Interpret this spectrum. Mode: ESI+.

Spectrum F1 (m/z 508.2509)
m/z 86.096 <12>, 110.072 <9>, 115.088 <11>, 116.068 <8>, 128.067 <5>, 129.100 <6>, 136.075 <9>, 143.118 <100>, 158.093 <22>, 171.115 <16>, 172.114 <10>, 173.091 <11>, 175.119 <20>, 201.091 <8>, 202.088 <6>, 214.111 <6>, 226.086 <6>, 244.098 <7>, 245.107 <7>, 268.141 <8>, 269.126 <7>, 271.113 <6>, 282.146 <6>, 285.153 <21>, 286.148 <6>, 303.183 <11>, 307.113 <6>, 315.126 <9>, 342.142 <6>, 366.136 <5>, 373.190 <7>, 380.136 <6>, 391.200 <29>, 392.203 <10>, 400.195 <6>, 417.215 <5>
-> By mass alone: 173.091 C7H13N2O3+, 86.096 C5H12N+. Retention time: 0.5 min.

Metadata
Species: Acinonyx jubatus
MS platform: maXis
Study: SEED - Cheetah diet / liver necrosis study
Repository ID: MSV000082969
